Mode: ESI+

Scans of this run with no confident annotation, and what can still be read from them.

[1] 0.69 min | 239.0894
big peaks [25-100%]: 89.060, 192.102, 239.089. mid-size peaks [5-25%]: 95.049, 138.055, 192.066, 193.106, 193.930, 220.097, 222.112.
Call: By mass alone: 95.049 C6H7O+, 89.060 C4H9O2+. Commonly read as 89.060 (polyethylene glycol unit), though other structures fit.

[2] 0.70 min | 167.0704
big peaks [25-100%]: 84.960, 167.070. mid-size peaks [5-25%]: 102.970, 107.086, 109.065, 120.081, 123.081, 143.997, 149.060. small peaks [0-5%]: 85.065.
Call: By mass alone: 123.081 C8H11O+, 109.065 C7H9O+, 107.086 C8H11+.

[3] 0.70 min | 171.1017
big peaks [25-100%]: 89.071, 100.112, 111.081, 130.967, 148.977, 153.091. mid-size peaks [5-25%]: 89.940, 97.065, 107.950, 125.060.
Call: C9H15O3+; most likely C9H14O3 as [M+H]+. No structure assigned. Much of the strong signal is not assigned to this ion.

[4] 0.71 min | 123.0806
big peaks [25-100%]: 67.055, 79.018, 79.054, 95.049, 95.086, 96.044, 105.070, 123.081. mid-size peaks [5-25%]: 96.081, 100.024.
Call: C8H11O+; most likely C8H10O as [M+H]+. No structure assigned. Confidence 0.82.
Fragment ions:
- 67.055 C5H7+ (loss of C3H4O)
- 79.018 C5H3O+ (loss of C3H8)
- 79.054 C6H7+ (loss of C2H4O)
- 95.049 C6H7O+ (loss of C2H4)
- 95.086 C7H11+ (loss of CO)
- 105.070 C8H9+ (loss of H2O)
- 123.081 C8H11O+ precursor
Possible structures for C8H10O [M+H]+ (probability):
- 1-Phenylethanol, CC(O)c1ccccc1 0.12
- 2-Phenylethanol, OCCc1ccccc1 0.05
- 2-Methylbenzyl alcohol, Cc1ccccc1CO 0.05
- none of these 0.78

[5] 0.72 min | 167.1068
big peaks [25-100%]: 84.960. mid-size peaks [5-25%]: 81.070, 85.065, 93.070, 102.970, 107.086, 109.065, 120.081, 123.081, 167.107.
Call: C10H15O2+; most likely C10H14O2 as [M+H]+. No structure assigned. Much of the strong signal is not assigned to this ion.

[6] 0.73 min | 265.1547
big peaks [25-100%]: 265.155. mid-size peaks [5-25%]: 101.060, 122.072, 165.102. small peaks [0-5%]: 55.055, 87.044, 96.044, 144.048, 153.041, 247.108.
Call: Composition C14H21N2O3+; not identified further. A better scan would help confirm this. Confidence 0.97.
Fragment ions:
- 55.055 C4H7+
- 87.044 C4H7O2+
- 96.044 C5H6NO+
- 101.060 C5H9O2+
- 165.102 C9H13N2O+
- 265.155 C14H21N2O3+ precursor

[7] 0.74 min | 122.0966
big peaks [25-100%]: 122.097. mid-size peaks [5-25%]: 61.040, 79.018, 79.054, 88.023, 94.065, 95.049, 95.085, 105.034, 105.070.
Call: Composition C8H12N+; not identified further. A better scan would help confirm this.

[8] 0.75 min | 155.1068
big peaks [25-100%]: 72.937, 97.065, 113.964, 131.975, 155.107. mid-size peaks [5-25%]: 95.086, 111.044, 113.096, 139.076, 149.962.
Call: C9H15O2+; most likely C9H14O2 as [M+H]+. No structure assigned.

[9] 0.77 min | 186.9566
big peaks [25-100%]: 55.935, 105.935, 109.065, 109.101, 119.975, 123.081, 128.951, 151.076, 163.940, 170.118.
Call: Likely inorganic or metal-containing ion. Confidence 0.80.

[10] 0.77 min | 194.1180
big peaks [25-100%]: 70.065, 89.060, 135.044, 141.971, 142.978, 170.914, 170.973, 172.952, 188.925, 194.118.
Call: Composition C11H16NO2+; not identified further. A better scan would help confirm this. Much of the strong signal is not assigned to this ion.

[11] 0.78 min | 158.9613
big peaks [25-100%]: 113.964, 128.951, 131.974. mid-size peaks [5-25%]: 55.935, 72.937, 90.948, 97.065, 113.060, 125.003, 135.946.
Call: Likely inorganic or metal-containing ion. Confidence 0.80.

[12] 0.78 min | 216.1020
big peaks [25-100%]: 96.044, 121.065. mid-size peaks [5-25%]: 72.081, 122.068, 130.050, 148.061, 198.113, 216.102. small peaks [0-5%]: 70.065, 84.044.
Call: Best ion formula, uncertain: C13H14NO2+. Confidence 0.62.
Fragment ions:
- 70.065 C4H8N+
- 84.044 C4H6NO+
- 96.044 C5H6NO+
- 121.065 C8H9O+ (loss of C5H5NO)
- 216.102 C13H14NO2+ precursor

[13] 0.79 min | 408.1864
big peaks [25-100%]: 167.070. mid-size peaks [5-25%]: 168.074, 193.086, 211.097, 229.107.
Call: [M+NH4]+ of C17H26O10; a weak lead is COc1cc(CC(O)CO)cc(OC)c1OC1OC(CO)C(O)C(O)C1O or something close to it. Confidence 0.53.
Fragment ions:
- 167.070 C9H11O3+
- 193.086 C11H13O3+
- 211.097 C11H15O4+
- 229.107 C11H17O5+
Possible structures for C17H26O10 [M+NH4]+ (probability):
- COc1cc(CC(O)CO)cc(OC)c1OC1OC(CO)C(O)C(O)C1O 0.53
- Todatriol glucoside, COc1cc(CC(O)COC2OC(CO)C(O)C(O)C2O)cc(O)c1OC 0.10
- COc1cc(CC(O)COC2OC(CO)C(O)C(O)C2O)cc(OC)c1O 0.06
- none of these 0.31

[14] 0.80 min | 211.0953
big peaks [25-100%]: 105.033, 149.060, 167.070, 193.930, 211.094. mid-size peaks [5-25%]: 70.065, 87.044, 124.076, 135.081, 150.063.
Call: By mass alone: 135.081 C9H11O+, 87.044 C4H7O2+, 70.065 C4H8N+. Commonly read as 70.065 (proline immonium), though other structures fit.

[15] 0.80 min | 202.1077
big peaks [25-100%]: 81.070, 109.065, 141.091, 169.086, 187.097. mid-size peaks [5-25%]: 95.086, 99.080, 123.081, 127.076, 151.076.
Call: Best ion formula, uncertain: C9H16NO4+. Confidence 0.79.
Fragment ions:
- 81.070 C6H9+
- 95.086 C7H11+
- 99.080 C6H11O+
- 109.065 C7H9O+ (loss of C2H7NO3)
- 123.081 C8H11O+ (loss of CH5NO3)
- 127.076 C7H11O2+ (loss of C2H5NO2)
- 141.091 C8H13O2+ (loss of CH3NO2)

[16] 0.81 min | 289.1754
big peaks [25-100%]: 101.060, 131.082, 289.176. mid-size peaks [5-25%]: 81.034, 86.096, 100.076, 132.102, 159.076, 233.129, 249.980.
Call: C13H25N2O5+; most likely C13H24N2O5 as [M+H]+. No structure assigned. A better scan would help confirm this. Confidence 0.76.
Fragment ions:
- 81.034 C5H5O+
- 86.096 C5H12N+
- 100.076 C5H10NO+
- 101.060 C5H9O2+
- 131.082 C5H11N2O2+
- 132.102 C6H14NO2+
- 159.076 C6H11N2O3+
- 289.176 C13H25N2O5+ precursor

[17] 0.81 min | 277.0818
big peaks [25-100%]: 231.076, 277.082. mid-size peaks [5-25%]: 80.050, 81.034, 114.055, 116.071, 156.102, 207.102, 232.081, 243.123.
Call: Best ion formula, uncertain: C13H13N2O5+. A better scan would help confirm this. Confidence 0.78.
Fragment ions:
- 80.050 C5H6N+
- 81.034 C5H5O+
- 114.055 C5H8NO2+
- 231.076 C12H11N2O3+ (loss of CH2O2)
- 277.082 C13H13N2O5+ precursor

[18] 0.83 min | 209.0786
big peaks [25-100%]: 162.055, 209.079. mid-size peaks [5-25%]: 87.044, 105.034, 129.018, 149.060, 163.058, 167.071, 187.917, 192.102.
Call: By mass alone: 167.071 C9H11O3+, 129.018 C5H5O4+, 87.044 C4H7O2+.

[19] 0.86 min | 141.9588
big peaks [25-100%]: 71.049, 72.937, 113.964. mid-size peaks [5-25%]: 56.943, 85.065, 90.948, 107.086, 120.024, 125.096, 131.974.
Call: Probably not a sample metabolite as such: iron adduct ion, FeC3H4NO2+. Confidence 0.97.

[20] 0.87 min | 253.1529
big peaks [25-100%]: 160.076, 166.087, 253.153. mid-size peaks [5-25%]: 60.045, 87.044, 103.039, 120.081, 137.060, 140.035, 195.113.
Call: Best ion formula, uncertain: C11H22N2NaO3+. A better scan would help confirm this.

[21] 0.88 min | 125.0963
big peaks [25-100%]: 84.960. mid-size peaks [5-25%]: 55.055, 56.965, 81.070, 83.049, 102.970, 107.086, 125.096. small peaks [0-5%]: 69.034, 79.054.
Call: C8H13O+; most likely C8H12O as [M+H]+. No structure assigned. Much of the strong signal is not assigned to this ion.

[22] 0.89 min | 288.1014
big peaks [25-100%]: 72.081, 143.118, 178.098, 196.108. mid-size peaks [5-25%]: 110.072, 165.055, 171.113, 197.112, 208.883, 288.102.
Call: Best ion formula, uncertain: C11H18N3O4S+. Another ion of the same compound would help confirm this. Confidence 0.51.
Fragment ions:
- 72.081 C4H10N+
- 110.072 C5H8N3+
- 143.118 C7H15N2O+
- 165.055 C9H9O3+
- 171.113 C8H15N2O2+
- 178.098 C9H12N3O+
- 196.108 C9H14N3O2+ (loss of C2H4O2S)
- 288.102 C11H18N3O4S+ precursor

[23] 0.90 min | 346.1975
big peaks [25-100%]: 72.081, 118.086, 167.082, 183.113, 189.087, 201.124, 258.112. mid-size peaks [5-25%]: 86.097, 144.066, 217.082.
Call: [M+H]+ of C15H27N3O6; a weak lead is Glu-Val-Val, CC(C)C(NC(=O)C(NC(=O)C(N)CCC(=O)O)C(C)C)C(=O)O or something close to it. Likely class: Polypeptides. Confidence 0.52.
Fragment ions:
- 72.081 C4H10N+
- 86.097 C5H12N+
- 118.086 C5H12NO2+
- 144.066 C6H10NO3+
- 167.082 C8H11N2O2+
- 183.113 C9H15N2O2+
- 189.087 C7H13N2O4+
- 201.124 C9H17N2O3+
- 217.082 C8H13N2O5+
Possible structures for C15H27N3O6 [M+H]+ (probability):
- Glu-Val-Val, CC(C)C(NC(=O)C(NC(=O)C(N)CCC(=O)O)C(C)C)C(=O)O 0.41
- none of these 0.59

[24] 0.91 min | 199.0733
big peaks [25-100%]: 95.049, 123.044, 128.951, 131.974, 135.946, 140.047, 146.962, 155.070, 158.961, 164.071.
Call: Probably not a sample metabolite as such: calcium adduct ion, CaC5H16N2O2Na+. A better scan would help confirm this. Confidence 0.72.

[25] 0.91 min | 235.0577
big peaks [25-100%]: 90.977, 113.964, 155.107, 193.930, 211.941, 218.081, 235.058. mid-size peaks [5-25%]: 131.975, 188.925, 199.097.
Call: Likely inorganic or metal-containing ion. A better scan would help confirm this. Confidence 0.78.

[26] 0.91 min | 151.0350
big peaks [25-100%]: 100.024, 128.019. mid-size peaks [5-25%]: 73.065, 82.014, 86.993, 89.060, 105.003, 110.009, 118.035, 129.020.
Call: Probably not a sample metabolite as such: magnesium adduct ion, MgC5H7N2O2+. Confidence 0.79.

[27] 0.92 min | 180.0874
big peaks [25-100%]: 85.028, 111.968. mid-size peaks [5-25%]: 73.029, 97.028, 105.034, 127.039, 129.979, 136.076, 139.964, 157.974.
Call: C6H14NO5+; most likely C6H10O5 as [M+NH4]+. No structure assigned. Much of the strong signal is not assigned to this ion.

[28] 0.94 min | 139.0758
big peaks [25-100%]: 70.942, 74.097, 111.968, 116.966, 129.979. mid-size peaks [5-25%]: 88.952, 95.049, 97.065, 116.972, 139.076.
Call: Best ion formula, uncertain: C8H11O2+. The call may need more than this one scan. Much of the strong signal is not assigned to this ion.

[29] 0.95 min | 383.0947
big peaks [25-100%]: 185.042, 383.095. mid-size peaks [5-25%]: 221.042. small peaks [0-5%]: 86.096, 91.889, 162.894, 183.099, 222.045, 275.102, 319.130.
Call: Neutral losses: C6H10O5 to 221.042. By mass alone: 86.096 C5H12N+.

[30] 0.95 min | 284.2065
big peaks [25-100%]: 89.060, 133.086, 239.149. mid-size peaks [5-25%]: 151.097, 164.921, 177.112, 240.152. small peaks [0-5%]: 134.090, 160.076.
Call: [M+NH4]+ of C12H26O6; best candidate, uncertain: 3,6,9,12,15-Pentaoxaheptadecan-1-ol, CCOCCOCCOCCOCCOCCO. Likely class: Organooxygen compounds. Confidence 0.54.
Fragment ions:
- 89.060 C4H9O2+
- 133.086 C6H13O3+
- 151.097 C6H15O4+
- 239.149 C10H23O6+ (loss of C2H7N)
Possible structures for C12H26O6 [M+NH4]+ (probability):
- 3,6,9,12,15-Pentaoxaheptadecan-1-ol, CCOCCOCCOCCOCCOCCO 0.54
- none of these 0.46
